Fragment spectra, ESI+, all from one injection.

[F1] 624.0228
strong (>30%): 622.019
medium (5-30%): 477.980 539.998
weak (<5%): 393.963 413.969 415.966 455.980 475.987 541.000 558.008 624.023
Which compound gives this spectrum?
Likely inorganic or metal-containing ion. This scan alone may not settle the call. (p = 0.77). RT = 641 s

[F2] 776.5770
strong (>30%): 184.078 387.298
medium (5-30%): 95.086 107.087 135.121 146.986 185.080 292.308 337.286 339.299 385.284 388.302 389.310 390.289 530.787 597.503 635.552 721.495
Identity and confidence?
Ion formula probably C42H83NO9P+. This scan alone may not settle the call. RT = 753 s

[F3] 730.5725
strong (>30%): 184.081 337.288 [C25H37+] 338.289 339.304 [C25H39+] 589.544 590.548 [C38H72NO3+ loss of C3H9O4P]
medium (5-30%): 109.106 123.121 137.135 263.248 294.323 306.295 327.302 [C24H39+] 340.306 390.296 392.308 586.551 587.558
What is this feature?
Ion formula C41H81NO7P+; adduct and structure open. This scan alone may not settle the call. (p = 0.92). RT = 755 s

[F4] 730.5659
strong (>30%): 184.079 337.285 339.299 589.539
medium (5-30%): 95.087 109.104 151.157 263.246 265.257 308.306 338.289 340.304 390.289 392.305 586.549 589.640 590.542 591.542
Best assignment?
Ion formula probably C37H80NO12+. This spectrum alone may not be enough to confirm it. Much of the strong signal is not assigned to this ion. RT = 757 s

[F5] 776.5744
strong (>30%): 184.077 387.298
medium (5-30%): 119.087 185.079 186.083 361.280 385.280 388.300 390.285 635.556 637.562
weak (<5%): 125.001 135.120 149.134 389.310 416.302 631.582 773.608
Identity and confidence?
Ion formula probably C42H83NO9P+. This scan alone may not settle the call. RT = 760 s

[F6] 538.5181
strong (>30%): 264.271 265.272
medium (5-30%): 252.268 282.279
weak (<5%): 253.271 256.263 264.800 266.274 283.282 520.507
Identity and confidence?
Ion formula probably C34H68NO3+. This spectrum alone may not be enough to confirm it. RT = 768 s

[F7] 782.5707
strong (>30%): 146.983 599.503 723.495 [C39H73NaO8P+ loss of C3H9N] 782.570 [C42H82NNaO8P+ precursor]
medium (5-30%): 184.074 577.520 578.523 600.505 724.498 725.501
weak (<5%): 147.985 164.993 239.237 265.254 441.241 467.254 601.508
Annotation?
Ion formula C42H82NNaO8P+; adduct and structure open. (p = 1.00). RT = 975 s

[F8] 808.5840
strong (>30%): 146.982 184.074
medium (5-30%): 603.535 [C39H71O4+] 625.517 626.520 749.509 [C43H74O8P+ loss of C3H9N] 750.511 808.584 [C46H83NO8P+ precursor]
weak (<5%): 125.000 185.076 208.000 604.538 627.528
What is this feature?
A weak lead: PC 38:5, C46H82NO8P, [M+H]+. This scan alone may not settle the call. (p = 0.69). RT = 977 s

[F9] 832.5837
strong (>30%): 146.982 [C2H5NaO4P+] 184.073 649.517 650.520 [C37H74NNaO4P+ loss of C9H10O4] 773.510 [C43H75NaO8P+ loss of C3H9N] 832.581 [C46H84NNaO8P+ precursor]
medium (5-30%): 341.304 [C21H41O3+] 627.535 [C41H71O4+] 628.543 651.529 652.599 745.475 [C41H71NaO8P+ loss of C5H13N] 746.489 747.487 [C41H73NaO8P+ loss of C5H11N] 774.514 775.515 776.595 777.587
Identity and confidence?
Ion formula probably C46H84NNaO8P+. Class: Glycerophospholipids. (p = 0.61). RT = 978 s

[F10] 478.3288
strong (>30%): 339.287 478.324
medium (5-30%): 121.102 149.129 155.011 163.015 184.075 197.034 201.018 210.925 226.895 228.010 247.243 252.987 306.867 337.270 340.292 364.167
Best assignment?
Low-mass fragments fit 121.102 C9H13+. RT = 980 s

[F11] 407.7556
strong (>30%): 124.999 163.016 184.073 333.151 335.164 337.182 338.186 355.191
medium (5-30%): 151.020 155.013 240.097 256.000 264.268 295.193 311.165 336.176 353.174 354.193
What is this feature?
Unknown. RT = 989 s

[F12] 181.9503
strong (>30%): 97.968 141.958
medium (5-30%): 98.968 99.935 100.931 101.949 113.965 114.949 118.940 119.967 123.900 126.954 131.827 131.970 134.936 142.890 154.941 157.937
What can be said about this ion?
Likely inorganic or metal-containing ion. This scan alone may not settle the call. (p = 0.78). RT = 1006 s

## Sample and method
Organism: Homo sapiens
MS platform: maXis
Material: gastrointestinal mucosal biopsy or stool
Method: organic extract, maXis
Data set: Human dataset
